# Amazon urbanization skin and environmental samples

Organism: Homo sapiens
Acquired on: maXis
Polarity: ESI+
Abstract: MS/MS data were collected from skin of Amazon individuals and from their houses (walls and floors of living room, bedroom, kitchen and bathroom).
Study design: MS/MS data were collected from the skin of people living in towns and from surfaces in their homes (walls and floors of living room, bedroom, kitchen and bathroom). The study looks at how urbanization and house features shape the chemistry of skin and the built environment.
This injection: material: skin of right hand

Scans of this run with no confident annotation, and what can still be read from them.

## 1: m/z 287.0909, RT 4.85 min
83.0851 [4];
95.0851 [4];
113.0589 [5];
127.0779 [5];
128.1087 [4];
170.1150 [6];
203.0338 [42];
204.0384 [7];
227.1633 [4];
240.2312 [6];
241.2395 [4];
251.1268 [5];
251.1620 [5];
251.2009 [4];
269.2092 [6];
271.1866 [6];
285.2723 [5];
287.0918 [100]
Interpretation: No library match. Ranked ion formulas (unconfirmed): C16H15O5+ (score 0.09, explains 27%). Low-mass fragments fit 83.0851 C6H11+.

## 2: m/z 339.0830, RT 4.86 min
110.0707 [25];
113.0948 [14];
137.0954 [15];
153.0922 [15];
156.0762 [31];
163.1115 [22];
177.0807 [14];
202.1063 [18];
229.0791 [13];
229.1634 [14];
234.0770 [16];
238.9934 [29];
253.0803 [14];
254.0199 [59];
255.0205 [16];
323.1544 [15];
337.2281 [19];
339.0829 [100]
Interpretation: Best ion formula, uncertain: C17H16NaO6+.

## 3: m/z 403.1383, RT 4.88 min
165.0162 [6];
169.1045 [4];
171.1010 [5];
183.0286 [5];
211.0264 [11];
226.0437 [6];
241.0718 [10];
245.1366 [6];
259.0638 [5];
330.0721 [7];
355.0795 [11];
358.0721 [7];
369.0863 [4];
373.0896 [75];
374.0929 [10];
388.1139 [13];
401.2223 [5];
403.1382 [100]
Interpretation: [M+H]+ of C21H22O8; a weak lead is Nobiletin, COc1ccc(-c2cc(=O)c3c(OC)c(OC)c(OC)c(OC)c3o2)cc1OC or something close to it. Likely class: Flavonoids. Estimated probability 0.54.
Possible structures for C21H22O8 [M+H]+ (probability): 24% Nobiletin, COc1ccc(-c2cc(=O)c3c(OC)c(OC)c(OC)c(OC)c3o2)cc1OC | 11% COc1ccc(OC)c(-c2cc(=O)c3c(OC)c(OC)c(OC)c(OC)c3o2)c1 | 65% not listed

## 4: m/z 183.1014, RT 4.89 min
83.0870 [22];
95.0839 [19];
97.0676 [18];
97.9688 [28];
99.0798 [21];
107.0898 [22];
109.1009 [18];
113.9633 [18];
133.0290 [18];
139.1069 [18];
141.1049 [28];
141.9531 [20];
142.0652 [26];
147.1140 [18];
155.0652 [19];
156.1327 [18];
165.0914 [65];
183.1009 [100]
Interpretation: Ion C10H15O3+, likely [M+H]+ of C10H14O3; structure open. Much of the strong signal is not assigned to this ion.

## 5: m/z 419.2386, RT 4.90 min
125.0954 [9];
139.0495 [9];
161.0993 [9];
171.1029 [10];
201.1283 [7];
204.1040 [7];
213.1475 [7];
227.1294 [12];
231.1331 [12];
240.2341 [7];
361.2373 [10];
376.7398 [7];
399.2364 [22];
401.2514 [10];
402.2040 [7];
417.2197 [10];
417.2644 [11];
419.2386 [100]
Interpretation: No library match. No formula scored well.

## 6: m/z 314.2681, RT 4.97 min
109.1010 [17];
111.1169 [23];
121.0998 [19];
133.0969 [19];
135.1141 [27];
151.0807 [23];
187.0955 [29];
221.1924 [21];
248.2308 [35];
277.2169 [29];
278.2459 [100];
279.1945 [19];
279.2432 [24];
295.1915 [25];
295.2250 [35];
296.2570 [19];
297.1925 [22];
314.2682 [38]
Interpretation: Best ion formula, uncertain: C18H36NO3+. Much of the strong signal is not assigned to this ion.

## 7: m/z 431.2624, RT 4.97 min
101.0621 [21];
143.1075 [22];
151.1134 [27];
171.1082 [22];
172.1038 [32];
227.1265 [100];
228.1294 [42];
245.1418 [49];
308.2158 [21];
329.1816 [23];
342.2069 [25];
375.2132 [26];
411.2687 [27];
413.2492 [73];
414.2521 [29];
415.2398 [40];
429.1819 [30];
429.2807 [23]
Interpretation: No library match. No formula scored well. Low-mass fragments fit 143.1075 C8H15O2+.

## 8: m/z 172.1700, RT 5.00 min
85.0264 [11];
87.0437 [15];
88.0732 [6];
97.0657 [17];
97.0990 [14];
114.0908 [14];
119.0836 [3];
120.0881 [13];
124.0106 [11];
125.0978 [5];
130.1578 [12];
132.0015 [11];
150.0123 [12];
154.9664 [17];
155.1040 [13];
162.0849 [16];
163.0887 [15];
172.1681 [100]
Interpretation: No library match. No formula scored well.

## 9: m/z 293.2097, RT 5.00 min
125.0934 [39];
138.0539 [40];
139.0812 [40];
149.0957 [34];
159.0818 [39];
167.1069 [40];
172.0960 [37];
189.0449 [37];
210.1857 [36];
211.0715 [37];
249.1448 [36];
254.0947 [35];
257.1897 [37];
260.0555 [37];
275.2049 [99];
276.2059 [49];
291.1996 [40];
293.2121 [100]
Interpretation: Best ion formula, uncertain: C18H29O3+. This scan alone may not settle the call. Much of the strong signal is not assigned to this ion.

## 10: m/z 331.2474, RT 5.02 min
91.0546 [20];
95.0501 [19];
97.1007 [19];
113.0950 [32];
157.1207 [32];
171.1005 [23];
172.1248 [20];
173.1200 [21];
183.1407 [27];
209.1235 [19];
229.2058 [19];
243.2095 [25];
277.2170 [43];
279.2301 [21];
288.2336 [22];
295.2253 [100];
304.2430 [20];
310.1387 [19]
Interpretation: Best ion formula, uncertain: C18H35O5+. Much of the strong signal is not assigned to this ion.

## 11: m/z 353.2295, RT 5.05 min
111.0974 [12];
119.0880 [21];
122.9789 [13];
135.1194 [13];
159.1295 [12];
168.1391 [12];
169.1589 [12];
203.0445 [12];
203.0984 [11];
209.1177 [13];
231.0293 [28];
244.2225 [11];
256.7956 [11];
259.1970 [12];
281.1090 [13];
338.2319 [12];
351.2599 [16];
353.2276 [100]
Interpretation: Best ion formula, uncertain: C18H34NaO5+. Another ion of the same compound would help confirm this. Much of the strong signal is not assigned to this ion.

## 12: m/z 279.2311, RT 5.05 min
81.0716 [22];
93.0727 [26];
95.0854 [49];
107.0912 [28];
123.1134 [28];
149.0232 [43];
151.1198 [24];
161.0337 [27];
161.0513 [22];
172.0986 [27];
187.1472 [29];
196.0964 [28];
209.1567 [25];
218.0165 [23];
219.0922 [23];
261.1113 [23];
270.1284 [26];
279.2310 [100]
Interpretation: Best ion formula, uncertain: C18H31O2+. Much of the strong signal is not assigned to this ion.

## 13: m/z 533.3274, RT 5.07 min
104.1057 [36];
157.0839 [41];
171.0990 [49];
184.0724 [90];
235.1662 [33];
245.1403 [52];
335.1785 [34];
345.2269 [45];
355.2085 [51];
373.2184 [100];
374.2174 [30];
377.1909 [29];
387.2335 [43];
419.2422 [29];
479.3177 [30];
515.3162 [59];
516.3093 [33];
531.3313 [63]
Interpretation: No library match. No formula scored well. Losses from the precursor: H2O to 515.3162.

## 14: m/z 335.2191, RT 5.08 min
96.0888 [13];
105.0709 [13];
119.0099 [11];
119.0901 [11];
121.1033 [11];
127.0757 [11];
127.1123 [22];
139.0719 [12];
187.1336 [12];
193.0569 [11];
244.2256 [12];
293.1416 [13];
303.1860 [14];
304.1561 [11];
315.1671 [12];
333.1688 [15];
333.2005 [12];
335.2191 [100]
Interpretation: Best ion formula, uncertain: C18H32NaO4+. Much of the strong signal is not assigned to this ion.

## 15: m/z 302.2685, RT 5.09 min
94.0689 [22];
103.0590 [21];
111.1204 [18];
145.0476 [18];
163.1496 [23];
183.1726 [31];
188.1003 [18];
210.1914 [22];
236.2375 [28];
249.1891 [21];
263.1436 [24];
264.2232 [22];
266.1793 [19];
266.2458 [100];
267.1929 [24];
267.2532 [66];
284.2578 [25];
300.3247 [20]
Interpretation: Best ion formula, uncertain: C17H36NO3+. This scan alone may not settle the call. Much of the strong signal is not assigned to this ion.
